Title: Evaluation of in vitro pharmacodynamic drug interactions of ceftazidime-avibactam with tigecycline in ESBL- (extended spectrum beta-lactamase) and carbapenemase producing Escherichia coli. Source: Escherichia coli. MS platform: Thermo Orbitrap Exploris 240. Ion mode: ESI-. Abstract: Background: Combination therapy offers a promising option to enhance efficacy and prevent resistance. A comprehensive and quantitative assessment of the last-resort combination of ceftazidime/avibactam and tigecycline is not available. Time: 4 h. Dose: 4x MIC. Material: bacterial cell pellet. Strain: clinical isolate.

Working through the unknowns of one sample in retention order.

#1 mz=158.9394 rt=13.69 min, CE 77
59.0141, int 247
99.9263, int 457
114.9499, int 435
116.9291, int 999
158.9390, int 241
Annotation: Reads as inorganic or metal-containing ion.

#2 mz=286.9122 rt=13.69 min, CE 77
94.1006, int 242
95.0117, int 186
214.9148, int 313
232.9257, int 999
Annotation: Reads as inorganic or metal-containing ion.

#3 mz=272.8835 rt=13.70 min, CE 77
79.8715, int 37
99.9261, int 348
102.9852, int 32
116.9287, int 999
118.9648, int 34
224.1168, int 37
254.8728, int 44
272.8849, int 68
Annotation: Reads as inorganic or metal-containing ion. This scan alone may not settle the call.

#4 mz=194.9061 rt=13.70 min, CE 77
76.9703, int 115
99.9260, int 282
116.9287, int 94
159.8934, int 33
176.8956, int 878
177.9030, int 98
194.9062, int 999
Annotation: Reads as inorganic or metal-containing ion.

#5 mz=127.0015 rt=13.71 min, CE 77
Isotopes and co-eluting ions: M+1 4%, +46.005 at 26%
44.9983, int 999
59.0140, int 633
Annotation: Reads as salt cluster ion (C3H4O4Na-).

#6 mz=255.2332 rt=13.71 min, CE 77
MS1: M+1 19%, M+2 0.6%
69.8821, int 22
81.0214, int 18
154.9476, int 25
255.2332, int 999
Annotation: Ion formula probably C16H31O2-. Possibly formed in the source.

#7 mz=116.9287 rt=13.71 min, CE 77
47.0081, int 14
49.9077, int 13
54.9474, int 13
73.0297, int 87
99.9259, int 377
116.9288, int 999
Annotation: Reads as inorganic or metal-containing ion.

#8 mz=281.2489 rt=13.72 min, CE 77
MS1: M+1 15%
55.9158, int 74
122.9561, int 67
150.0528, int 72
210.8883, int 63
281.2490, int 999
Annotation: Ion formula C18H33O2-; adduct and structure open.

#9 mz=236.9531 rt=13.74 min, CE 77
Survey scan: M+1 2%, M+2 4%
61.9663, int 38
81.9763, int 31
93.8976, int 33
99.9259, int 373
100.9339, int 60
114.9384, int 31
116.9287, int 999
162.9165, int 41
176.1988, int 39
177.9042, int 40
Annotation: Reads as inorganic or metal-containing ion. This scan alone may not settle the call.

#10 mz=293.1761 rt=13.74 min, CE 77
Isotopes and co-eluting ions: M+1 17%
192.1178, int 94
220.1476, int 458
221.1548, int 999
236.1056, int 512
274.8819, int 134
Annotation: Candidate ion formulas, none certain: C17H25O4- (score 0.87, explains 78%). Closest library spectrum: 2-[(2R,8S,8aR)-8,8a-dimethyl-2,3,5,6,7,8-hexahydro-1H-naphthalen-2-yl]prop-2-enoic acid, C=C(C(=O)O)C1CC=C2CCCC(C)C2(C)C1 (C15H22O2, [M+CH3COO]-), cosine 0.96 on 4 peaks; too weak to name it.

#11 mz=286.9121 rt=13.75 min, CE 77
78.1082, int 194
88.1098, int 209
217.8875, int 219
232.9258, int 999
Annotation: Reads as inorganic or metal-containing ion.

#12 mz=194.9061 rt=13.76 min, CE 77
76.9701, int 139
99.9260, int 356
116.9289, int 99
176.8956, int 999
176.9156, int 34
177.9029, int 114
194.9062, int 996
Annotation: Reads as inorganic or metal-containing ion.

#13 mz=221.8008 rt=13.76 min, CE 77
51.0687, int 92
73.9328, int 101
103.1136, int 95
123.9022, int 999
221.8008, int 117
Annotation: Reads as inorganic or metal-containing ion.

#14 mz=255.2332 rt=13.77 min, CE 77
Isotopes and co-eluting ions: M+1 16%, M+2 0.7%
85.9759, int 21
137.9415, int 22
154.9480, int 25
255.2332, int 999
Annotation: Ion formula C16H31O2-; adduct and structure open. Possibly formed in the source.

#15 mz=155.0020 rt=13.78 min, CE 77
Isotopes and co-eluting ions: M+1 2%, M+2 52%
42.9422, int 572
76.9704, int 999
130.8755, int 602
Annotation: Ion formula probably C3H7O5S-.

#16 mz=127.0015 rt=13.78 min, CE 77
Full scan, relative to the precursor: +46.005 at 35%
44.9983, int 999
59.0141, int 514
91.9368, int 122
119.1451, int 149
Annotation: Reads as salt cluster ion (C3H4O4Na-).

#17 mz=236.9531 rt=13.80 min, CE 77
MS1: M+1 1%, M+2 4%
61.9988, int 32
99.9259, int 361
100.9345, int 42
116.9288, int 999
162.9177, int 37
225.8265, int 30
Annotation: Reads as inorganic or metal-containing ion. This scan alone may not settle the call.

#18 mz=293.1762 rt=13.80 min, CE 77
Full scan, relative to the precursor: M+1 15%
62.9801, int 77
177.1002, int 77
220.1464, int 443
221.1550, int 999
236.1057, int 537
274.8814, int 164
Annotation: Candidate ion formulas, none certain: C17H25O4- (score 0.88, explains 71%).

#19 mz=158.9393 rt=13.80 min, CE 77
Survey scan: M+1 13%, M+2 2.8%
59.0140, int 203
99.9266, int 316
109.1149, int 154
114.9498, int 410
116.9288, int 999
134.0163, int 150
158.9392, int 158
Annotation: Reads as inorganic or metal-containing ion.

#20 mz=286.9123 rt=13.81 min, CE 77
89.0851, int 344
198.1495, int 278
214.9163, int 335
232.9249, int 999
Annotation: Reads as inorganic or metal-containing ion. This scan alone may not settle the call.

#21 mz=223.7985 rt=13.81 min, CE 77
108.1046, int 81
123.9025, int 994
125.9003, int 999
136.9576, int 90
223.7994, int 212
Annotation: Reads as inorganic or metal-containing ion.

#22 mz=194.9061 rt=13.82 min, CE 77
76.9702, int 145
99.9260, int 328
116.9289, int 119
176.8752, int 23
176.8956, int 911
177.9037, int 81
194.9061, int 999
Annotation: Reads as inorganic or metal-containing ion.

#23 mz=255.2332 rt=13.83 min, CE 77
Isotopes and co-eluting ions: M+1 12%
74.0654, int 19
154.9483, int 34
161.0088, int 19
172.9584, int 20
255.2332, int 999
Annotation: Ion formula C16H31O2-; adduct and structure open. Possibly formed in the source.

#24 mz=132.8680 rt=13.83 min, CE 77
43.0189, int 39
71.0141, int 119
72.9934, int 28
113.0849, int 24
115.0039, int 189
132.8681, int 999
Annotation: No confident match or formula.

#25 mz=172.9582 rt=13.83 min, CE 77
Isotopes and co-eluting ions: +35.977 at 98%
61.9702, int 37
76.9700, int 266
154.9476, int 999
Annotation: Ion formula C2H5O5S2-; adduct and structure open. This scan alone may not settle the call.
Assigned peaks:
154.9476 C2H3O4S2- (loss of H2O)
76.9700 CHO2S- (loss of CH4O3S)

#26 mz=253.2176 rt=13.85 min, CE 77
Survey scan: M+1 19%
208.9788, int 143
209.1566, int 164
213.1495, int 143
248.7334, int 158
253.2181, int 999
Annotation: Ion formula C16H29O2-; adduct and structure open. Possibly formed in the source.

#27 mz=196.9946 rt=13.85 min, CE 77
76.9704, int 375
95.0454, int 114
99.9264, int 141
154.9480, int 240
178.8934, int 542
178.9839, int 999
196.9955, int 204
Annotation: Reads as inorganic or metal-containing ion.

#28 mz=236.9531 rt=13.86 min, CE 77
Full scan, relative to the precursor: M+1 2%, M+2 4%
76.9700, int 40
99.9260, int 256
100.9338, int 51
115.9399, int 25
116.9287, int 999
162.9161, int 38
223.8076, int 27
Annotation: Reads as inorganic or metal-containing ion. This scan alone may not settle the call.

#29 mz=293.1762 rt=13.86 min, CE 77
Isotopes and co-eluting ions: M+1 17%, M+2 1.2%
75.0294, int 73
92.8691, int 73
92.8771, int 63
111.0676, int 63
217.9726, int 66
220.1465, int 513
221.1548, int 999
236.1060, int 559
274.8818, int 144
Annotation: Candidate ion formulas, none certain: C17H25O4- (score 0.85, explains 60%).
